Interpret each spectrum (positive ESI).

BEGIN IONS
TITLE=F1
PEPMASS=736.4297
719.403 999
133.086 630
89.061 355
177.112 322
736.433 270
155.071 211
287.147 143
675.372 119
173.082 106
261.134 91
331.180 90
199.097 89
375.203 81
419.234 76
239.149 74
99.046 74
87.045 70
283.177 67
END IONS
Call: Best ion formula, uncertain: C32H66NO17+. Observed at 13.6 min.
Assigned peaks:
m/z 87.045 C4H7O2+
m/z 89.061 C4H9O2+
m/z 133.086 C6H13O3+
m/z 155.071 C8H11O3+
m/z 173.082 C8H13O4+
m/z 177.112 C8H17O4+
m/z 199.097 C10H15O4+
m/z 239.149 C10H23O6+
m/z 261.134 C12H21O6+
m/z 283.177 C12H27O7+
m/z 287.147 C21H19O+
m/z 375.203 C18H31O8+
m/z 719.403 C32H63O17+ (NH3 lost)
m/z 736.433 precursor

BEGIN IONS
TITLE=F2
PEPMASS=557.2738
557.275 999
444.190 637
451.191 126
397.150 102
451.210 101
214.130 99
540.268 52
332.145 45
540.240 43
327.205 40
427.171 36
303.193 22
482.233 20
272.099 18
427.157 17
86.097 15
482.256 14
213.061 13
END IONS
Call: Best ion formula, uncertain: C24H41N6O7S+. Class: Carboxylic acids and derivatives. Observed at 13.7 min.
Assigned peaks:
m/z 214.130 C8H16N5O2+
m/z 444.190 C18H30N5O6S+
m/z 451.191 C22H31N2O6S+
m/z 557.275 precursor

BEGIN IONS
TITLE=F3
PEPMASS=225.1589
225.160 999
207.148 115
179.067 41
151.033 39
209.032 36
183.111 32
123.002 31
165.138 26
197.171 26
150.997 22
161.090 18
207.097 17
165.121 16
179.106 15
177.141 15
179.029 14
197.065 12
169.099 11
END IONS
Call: Neutral losses: H2O to 207.148, C2H4O2 to 165.138. Observed at 13.8 min.

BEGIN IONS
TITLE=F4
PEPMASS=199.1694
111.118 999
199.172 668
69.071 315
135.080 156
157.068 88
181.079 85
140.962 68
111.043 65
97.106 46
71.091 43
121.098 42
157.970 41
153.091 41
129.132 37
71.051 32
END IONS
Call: Tentative formulas, best first: C12H23O2+, score 0.42. By mass alone: 111.118 C8H15+, 69.071 C5H9+. Observed at 13.6 min.

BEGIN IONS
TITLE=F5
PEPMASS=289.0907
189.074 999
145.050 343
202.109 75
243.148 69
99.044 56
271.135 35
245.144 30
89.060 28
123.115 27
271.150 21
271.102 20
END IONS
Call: Best ion formula, uncertain: C12H17O8+. Another ion of the same compound would help confirm this. Observed at 13.5 min.

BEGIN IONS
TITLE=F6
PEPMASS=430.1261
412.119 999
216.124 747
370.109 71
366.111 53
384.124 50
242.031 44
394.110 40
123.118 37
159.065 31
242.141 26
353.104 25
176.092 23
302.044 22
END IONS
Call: Tentative formulas, best first: C19H25ClNO8+, score 0.35; C18H25NO9P+, score 0.31; C17H24N3O8S+, score 0.20. Neutral losses: H2O to 412.119. Observed at 13.7 min.

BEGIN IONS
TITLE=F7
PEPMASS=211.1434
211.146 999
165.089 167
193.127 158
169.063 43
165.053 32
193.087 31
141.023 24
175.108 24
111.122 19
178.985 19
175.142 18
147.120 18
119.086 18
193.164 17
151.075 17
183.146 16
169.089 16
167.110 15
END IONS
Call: By mass alone: 119.086 C9H11+. Observed at 13.8 min.

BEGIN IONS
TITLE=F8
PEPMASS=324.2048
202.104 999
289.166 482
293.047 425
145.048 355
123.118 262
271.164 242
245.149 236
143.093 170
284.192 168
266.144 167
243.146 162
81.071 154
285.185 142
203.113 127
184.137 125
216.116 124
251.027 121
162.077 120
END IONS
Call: By mass alone: 123.118 C9H15+, 81.071 C6H9+. Observed at 13.3 min.

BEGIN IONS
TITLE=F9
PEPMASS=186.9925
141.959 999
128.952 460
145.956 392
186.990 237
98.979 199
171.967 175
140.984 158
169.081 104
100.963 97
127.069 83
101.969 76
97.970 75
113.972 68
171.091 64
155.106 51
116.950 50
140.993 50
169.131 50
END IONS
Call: Reads as inorganic or metal-containing ion. Observed at 13.8 min.

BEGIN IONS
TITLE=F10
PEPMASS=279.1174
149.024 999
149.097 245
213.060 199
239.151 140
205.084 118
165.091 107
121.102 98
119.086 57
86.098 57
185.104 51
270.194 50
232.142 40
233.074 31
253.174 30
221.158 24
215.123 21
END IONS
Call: Composition C14H19N2O2S+; not identified further. This scan alone may not settle the call. Much of the strong signal is not assigned to this ion. Observed at 13.7 min.

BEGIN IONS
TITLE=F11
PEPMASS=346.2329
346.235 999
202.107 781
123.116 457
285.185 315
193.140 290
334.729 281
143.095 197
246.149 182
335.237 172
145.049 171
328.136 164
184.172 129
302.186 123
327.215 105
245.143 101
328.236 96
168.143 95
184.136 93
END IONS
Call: Tentative formulas, best first: C16H32N3O5+, score 0.10. Observed at 13.3 min.

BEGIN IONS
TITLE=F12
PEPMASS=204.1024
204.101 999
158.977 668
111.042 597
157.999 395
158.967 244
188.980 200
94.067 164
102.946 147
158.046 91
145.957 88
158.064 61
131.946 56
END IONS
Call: Best ion formula, uncertain: C12H14NO2+. Much of the strong signal is not assigned to this ion. Observed at 13.8 min.

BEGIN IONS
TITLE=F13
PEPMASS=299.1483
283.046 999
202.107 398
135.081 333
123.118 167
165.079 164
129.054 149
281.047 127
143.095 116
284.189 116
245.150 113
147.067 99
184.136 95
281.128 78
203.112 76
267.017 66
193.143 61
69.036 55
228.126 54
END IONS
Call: Composition C15H23O6+; not identified further. This scan alone may not settle the call. Much of the strong signal is not assigned to this ion. Observed at 13.4 min.

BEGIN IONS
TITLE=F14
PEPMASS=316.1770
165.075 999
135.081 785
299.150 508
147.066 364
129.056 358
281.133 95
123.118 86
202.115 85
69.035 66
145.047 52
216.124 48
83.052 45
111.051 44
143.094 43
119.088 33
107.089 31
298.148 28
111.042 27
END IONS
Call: C15H26NO6+; most likely C15H22O6 as [M+NH4]+. No structure assigned. Observed at 13.6 min.
Structure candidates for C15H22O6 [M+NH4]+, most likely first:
Cc1ccc(C2OC(CO)C(O)C(C(O)CO)O2)cc1C: 18%
Cc1ccc(C2OCC(O)C(C(O)C(O)CO)O2)c(C)c1: 5%
none of these: 77%
Assigned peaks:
m/z 69.035 C4H5O+
m/z 123.118 C9H15+
m/z 129.056 C6H9O3+
m/z 135.081 C9H11O+
m/z 147.066 C6H11O4+
m/z 165.075 C6H13O5+
m/z 216.124 C10H18NO4+
m/z 299.150 C15H23O6+ (NH3 lost)

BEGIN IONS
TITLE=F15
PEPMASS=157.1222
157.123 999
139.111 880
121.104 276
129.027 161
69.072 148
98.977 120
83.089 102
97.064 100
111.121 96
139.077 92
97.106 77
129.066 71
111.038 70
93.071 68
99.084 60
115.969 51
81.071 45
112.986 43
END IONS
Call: Composition C9H17O2+; not identified further. This scan alone may not settle the call. Observed at 13.8 min.

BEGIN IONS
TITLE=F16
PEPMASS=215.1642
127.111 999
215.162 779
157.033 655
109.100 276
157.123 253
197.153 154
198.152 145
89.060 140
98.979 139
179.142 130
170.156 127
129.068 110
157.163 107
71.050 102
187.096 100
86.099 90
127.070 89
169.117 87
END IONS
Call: Neutral losses: H2O to 197.153. By mass alone: 89.060 C4H9O2+. Observed at 13.8 min.

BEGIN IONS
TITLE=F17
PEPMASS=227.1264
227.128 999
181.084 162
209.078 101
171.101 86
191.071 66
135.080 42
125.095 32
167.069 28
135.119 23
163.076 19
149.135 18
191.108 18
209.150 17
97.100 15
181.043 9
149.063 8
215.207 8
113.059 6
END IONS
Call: Neutral losses: C2H6O to 181.084. By mass alone: 97.100 C7H13+. Observed at 13.3 min.

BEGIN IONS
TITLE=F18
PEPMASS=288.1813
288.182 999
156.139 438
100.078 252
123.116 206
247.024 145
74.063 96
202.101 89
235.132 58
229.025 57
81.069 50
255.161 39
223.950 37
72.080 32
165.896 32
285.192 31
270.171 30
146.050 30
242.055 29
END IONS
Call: Composition C14H26NO5+; not identified further. This scan alone may not settle the call. Observed at 13.8 min.

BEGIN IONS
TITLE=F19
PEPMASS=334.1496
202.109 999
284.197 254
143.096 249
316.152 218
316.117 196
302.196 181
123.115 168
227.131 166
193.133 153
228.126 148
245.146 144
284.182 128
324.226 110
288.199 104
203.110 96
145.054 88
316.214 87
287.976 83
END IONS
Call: Neutral losses: C5H8O4 to 202.109, C2H8NO4P to 193.133. Observed at 13.5 min.

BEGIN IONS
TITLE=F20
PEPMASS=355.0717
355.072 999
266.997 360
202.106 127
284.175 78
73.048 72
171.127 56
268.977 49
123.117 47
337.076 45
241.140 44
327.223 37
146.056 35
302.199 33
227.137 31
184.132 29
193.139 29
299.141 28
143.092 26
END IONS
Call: Reads as siloxane background ion. This scan alone may not settle the call. Observed at 13.8 min.

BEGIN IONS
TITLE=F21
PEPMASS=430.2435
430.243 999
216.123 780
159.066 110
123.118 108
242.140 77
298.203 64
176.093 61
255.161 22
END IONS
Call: Likely COC(=O)CCC(=O)OCCN1C(C)(C)CC(OC(=O)CCC(=O)OC)CC1(C)C (C21H35NO8, [M+H]+). Class: Carboxylic acids and derivatives. Observed at 13.6 min.
Structure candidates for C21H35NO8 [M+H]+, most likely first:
COC(=O)CCC(=O)OCCN1C(C)(C)CC(OC(=O)CCC(=O)OC)CC1(C)C: 76%
none of these: 24%
Assigned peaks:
m/z 123.118 C9H15+
m/z 159.066 C7H11O4+
m/z 176.093 C7H14NO4+
m/z 216.123 C10H18NO4+
m/z 242.140 C12H20NO4+
m/z 298.203 C16H28NO4+
m/z 430.243 precursor

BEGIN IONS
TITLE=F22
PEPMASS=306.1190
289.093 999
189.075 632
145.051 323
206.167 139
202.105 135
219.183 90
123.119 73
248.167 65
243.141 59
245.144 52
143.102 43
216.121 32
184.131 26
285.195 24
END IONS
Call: Neutral losses: NH3 to 289.093. By mass alone: 123.119 C9H15+. Observed at 13.5 min.

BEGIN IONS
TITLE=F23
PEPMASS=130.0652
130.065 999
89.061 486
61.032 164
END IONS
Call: Best ion formula, uncertain: C9H8N+. Observed at 13.9 min.

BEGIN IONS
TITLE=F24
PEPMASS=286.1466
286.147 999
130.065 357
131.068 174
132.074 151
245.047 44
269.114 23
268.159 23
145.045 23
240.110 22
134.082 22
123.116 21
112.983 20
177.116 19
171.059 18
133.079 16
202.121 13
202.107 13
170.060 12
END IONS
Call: Likely cyclo(L-Trp-L-Pro), O=C1NC(Cc2c[nH]c3ccccc23)C(=O)N2CCCC12 or a close isomer (C16H17N3O2, [M+H]+). The selected precursor is its M+2 isotope peak. Observed at 13.9 min.

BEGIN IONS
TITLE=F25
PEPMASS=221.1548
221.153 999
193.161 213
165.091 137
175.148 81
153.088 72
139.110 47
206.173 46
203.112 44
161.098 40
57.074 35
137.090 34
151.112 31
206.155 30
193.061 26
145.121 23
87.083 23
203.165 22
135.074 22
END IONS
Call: Best ion formula, uncertain: C14H21O2+. Observed at 13.8 min.

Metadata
Acquired on: TripleTOF 5600
Run details: method: TripleTOF 5600+ positive, Phenyl-Hexyl nanoLC; run type: pooled QC
Data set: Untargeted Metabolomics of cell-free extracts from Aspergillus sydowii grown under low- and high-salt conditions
